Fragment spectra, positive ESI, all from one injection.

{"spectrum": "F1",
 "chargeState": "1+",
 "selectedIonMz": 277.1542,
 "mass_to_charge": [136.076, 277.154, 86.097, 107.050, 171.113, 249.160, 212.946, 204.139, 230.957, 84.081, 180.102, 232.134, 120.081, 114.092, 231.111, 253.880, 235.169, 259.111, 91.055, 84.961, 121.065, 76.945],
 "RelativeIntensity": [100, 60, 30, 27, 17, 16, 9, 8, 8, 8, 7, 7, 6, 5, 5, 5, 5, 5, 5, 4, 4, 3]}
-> [M+H]+ of C15H20N2O3; a weak lead is Cyclo(Tyr-Leu), CC(C)CC1NC(=O)C(Cc2ccc(O)cc2)NC1=O or something close to it. Likely class: Carboxylic acids and derivatives. RT 720 s.
Ranked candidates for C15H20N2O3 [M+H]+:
Cyclo(Tyr-Leu), CC(C)CC1NC(=O)C(Cc2ccc(O)cc2)NC1=O: 61%
something else: 39%
Assigned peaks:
84.081: C5H10N+
86.097: C5H12N+
91.055: C7H7+
107.050: C7H7O+
114.092: C6H12NO+
120.081: C8H10N+
136.076: C8H10NO+
171.113: C8H15N2O2+
180.102: C10H14NO2+ loss of C5H7NO
204.139: C13H18NO+ loss of C2H3NO2
232.134: C14H18NO2+ loss of CH3NO
249.160: C14H21N2O2+ loss of CO
277.154: C15H21N2O3+ precursor

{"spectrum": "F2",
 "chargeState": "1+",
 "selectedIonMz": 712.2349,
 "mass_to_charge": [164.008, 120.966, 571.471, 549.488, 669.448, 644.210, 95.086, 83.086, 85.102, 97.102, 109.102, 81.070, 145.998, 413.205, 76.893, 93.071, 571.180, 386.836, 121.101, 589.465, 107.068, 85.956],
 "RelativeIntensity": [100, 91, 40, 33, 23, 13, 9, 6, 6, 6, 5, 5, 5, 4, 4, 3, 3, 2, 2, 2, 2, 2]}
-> By mass alone: 109.102 C8H13+, 97.102 C7H13+, 95.086 C7H11+, 85.102 C6H13+, 83.086 C6H11+, 81.070 C6H9+. RT 519 s.

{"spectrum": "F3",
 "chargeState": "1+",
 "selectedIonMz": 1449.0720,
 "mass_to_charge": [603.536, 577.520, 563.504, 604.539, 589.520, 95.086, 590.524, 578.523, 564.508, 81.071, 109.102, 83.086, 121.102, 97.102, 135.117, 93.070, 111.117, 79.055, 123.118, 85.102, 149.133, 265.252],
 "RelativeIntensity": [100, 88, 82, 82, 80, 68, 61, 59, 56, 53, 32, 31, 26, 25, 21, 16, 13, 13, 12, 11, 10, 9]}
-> Tentative composition C78H152N3O16P2+. This ion alone may not settle the call. Some main peaks are unassigned, so the spectrum may be mixed. RT 527 s.

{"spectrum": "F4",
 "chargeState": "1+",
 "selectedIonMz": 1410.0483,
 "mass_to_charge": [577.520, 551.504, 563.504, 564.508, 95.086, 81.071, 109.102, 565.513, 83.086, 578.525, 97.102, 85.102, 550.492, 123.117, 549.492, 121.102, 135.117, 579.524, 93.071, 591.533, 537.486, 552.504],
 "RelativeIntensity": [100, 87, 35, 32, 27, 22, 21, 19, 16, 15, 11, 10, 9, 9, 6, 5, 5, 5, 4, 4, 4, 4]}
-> By mass alone: 123.117 C9H15+, 121.102 C9H13+, 109.102 C8H13+, 97.102 C7H13+, 95.086 C7H11+, 85.102 C6H13+, 81.071 C6H9+. RT 528 s.

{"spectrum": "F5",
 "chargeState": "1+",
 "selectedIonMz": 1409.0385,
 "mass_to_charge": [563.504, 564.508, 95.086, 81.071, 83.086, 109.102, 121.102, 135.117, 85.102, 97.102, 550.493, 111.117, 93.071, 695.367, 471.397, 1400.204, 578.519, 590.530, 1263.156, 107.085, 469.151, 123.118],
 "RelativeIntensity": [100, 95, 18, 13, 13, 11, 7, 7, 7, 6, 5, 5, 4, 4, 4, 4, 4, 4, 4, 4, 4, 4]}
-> By mass alone: 135.117 C10H15+, 121.102 C9H13+, 109.102 C8H13+, 97.102 C7H13+, 95.086 C7H11+. RT 497 s.

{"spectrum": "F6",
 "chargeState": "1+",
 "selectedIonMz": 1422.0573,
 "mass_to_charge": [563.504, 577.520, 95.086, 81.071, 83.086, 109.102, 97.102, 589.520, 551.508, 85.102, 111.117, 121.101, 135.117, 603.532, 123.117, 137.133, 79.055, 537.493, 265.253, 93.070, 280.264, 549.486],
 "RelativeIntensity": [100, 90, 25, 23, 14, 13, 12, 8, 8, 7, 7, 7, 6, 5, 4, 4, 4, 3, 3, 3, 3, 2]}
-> By mass alone: 135.117 C10H15+, 121.101 C9H13+, 111.117 C8H15+, 109.102 C8H13+, 95.086 C7H11+, 85.102 C6H13+, 81.071 C6H9+. RT 530 s.

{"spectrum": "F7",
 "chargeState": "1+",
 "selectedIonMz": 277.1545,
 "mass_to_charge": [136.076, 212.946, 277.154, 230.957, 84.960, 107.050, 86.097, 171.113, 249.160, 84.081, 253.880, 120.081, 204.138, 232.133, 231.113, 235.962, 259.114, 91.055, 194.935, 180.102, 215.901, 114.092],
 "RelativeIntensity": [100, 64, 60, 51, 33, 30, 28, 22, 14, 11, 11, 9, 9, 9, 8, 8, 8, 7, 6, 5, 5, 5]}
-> [M+H]+ of C15H20N2O3; a weak lead is Cyclo(Tyr-Leu), CC(C)CC1NC(=O)C(Cc2ccc(O)cc2)NC1=O or something close to it. Likely class: Carboxylic acids and derivatives. RT 545 s.
Ranked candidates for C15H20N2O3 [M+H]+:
Cyclo(Tyr-Leu), CC(C)CC1NC(=O)C(Cc2ccc(O)cc2)NC1=O: 37%
CCC(C)C1NC(=O)C(Cc2ccc(O)cc2)NC1=O: 12%
something else: 51%
Assigned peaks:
84.081: C5H10N+
86.097: C5H12N+
91.055: C7H7+
107.050: C7H7O+
114.092: C6H12NO+
120.081: C8H10N+
136.076: C8H10NO+
171.113: C8H15N2O2+
180.102: C10H14NO2+ loss of C5H7NO
204.138: C13H18NO+ loss of C2H3NO2
231.113: C13H15N2O2+ loss of C2H6O
232.133: C14H18NO2+ loss of CH3NO
249.160: C14H21N2O2+ loss of CO
277.154: C15H21N2O3+ precursor

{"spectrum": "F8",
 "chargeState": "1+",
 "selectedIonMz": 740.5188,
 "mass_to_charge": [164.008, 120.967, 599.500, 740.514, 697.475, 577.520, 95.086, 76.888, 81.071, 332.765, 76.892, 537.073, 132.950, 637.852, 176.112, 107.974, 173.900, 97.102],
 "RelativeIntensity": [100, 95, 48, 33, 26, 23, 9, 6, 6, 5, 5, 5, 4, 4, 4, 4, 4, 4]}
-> Neutral losses: C2H8NO4P to 599.500. By mass alone: 95.086 C7H11+. RT 494 s.

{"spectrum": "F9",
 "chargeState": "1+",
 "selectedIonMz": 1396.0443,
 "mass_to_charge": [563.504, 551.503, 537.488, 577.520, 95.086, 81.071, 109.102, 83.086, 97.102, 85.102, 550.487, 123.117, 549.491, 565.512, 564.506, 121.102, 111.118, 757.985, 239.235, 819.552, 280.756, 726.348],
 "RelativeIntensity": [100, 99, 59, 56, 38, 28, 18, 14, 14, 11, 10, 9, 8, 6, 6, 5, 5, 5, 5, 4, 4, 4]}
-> By mass alone: 123.117 C9H15+, 121.102 C9H13+, 109.102 C8H13+, 97.102 C7H13+, 95.086 C7H11+, 83.086 C6H11+. RT 529 s.

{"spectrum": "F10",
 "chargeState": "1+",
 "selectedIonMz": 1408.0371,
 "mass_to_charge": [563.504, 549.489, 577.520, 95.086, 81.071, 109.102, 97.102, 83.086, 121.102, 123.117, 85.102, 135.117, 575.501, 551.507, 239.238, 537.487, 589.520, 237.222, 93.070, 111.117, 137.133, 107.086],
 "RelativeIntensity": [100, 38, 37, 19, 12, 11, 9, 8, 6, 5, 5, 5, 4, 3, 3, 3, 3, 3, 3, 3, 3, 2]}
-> Ion formula C76H149N2O16P2+; adduct and structure open. This ion alone may not settle the call. Some main peaks are unassigned, so the spectrum may be mixed. RT 527 s.

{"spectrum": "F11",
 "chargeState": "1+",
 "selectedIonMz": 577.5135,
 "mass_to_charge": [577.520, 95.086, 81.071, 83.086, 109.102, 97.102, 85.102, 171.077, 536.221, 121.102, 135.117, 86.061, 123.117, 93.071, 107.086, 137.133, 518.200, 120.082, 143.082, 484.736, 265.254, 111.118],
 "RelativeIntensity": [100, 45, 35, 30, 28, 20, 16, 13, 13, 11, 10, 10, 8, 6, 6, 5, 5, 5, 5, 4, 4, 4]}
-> By mass alone: 171.077 C7H11N2O3+, 143.082 C6H11N2O2+, 137.133 C10H17+, 135.117 C10H15+, 123.117 C9H15+, 121.102 C9H13+, 109.102 C8H13+, 107.086 C8H11+, 97.102 C7H13+, 95.086 C7H11+, 93.071 C7H9+, 86.061 C4H8NO+, 85.102 C6H13+, 83.086 C6H11+. RT 528 s.

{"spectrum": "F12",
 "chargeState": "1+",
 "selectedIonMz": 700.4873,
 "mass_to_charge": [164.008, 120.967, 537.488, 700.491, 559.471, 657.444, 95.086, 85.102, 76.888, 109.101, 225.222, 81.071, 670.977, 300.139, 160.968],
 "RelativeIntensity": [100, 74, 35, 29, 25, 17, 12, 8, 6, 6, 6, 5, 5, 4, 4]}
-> Ion C36H72NNaO8P+, likely [M+Na]+ of C36H72NO8P; structure open. Likely class: Glycerophospholipids. A better scan would help confirm this. RT 520 s.
Assigned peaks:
81.071: C6H9+
85.102: C6H13+
95.086: C7H11+
109.101: C8H13+
164.008: C2H8NNaO4P+
225.222: C15H29O+
537.488: C34H65O4+
559.471: C34H64NaO4+
700.491: C36H72NNaO8P+ precursor

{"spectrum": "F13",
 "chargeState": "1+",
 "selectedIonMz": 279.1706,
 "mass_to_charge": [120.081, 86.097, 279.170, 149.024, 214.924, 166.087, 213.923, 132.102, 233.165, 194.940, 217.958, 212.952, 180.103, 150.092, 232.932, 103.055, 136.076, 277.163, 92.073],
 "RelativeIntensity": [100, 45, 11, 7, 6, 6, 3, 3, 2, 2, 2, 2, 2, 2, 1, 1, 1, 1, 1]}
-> [M+H]+ of C15H22N2O3; a weak lead is H-Phe-Leu-OH, CC(C)CC(NC(=O)C(N)Cc1ccccc1)C(=O)O or something close to it. Likely class: Carboxylic acids and derivatives. RT 684 s.
Assigned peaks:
86.097: C5H12N+
120.081: C8H10N+
149.024: C8H5O3+
166.087: C9H12NO2+

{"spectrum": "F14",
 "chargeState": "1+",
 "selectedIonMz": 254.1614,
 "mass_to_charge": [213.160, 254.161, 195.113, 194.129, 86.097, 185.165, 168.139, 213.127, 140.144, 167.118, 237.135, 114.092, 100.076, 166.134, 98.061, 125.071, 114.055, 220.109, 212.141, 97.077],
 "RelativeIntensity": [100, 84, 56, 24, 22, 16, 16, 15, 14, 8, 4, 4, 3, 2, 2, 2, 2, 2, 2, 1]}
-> Tentative composition C11H20N5O2+. RT 511 s.
Ranked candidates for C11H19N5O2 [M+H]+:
Verpacamide A, NC(N)=NCCCC1NC(=O)C2CCCN2C1=O: 44%
something else: 56%
Assigned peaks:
86.097: C5H12N+
140.144: C9H18N+
167.118: C9H15N2O+ loss of C2H5N3O
194.129: C10H16N3O+ loss of CH4N2O
195.113: C10H15N2O2+ loss of CH5N3
237.135: C11H17N4O2+ loss of NH3
254.161: C11H20N5O2+ precursor

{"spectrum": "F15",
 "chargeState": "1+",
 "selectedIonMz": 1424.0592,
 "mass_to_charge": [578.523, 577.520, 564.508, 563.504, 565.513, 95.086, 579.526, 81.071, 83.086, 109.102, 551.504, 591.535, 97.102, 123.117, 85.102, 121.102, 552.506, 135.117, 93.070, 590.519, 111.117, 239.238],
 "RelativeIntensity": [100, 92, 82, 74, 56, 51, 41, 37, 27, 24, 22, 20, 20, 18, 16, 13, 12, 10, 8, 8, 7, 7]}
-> By mass alone: 135.117 C10H15+, 123.117 C9H15+, 121.102 C9H13+, 111.117 C8H15+, 109.102 C8H13+, 97.102 C7H13+, 95.086 C7H11+, 93.070 C7H9+, 83.086 C6H11+, 81.071 C6H9+. RT 528 s.

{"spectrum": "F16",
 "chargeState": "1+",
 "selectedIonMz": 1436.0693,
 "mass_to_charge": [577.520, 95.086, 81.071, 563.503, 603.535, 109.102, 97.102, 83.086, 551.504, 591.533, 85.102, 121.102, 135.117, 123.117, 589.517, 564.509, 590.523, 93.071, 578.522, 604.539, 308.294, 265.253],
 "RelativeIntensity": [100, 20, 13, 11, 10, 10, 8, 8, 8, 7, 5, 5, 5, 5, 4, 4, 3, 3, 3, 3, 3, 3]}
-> Tentative composition C78H153N2O16P2+. This ion alone may not settle the call. Some main peaks are unassigned, so the spectrum may be mixed. RT 526 s.

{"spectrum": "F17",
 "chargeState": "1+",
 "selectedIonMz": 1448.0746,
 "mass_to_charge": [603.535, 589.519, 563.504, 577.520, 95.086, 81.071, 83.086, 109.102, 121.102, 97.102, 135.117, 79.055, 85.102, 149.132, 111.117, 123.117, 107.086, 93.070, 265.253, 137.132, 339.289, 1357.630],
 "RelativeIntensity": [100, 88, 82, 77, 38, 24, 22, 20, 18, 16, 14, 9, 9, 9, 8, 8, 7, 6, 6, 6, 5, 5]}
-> By mass alone: 149.132 C11H17+, 137.132 C10H17+, 135.117 C10H15+, 123.117 C9H15+, 121.102 C9H13+, 111.117 C8H15+, 109.102 C8H13+, 107.086 C8H11+, 97.102 C7H13+, 95.086 C7H11+, 93.070 C7H9+, 85.102 C6H13+, 83.086 C6H11+, 81.071 C6H9+. RT 529 s.

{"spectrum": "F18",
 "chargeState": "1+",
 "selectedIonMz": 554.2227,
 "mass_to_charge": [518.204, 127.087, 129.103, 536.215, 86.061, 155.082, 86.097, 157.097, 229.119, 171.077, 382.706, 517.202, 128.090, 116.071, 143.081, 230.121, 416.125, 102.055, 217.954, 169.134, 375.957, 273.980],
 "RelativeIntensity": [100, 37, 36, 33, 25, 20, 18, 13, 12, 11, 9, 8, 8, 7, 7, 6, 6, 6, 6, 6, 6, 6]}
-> By mass alone: 171.077 C7H11N2O3+, 169.134 C9H17N2O+, 157.097 C7H13N2O2+, 155.082 C7H11N2O2+, 143.081 C6H11N2O2+, 129.103 C6H13N2O+, 127.087 C6H11N2O+, 116.071 C5H10NO2+, 102.055 C4H8NO2+, 86.097 C5H12N+, 86.061 C4H8NO+. RT 531 s.

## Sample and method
Organism: Alteromonas
Instrument: Q Exactive
Genotype: wild type
Medium: iron-free medium
Extract: PPL SPE, not acidified
Title: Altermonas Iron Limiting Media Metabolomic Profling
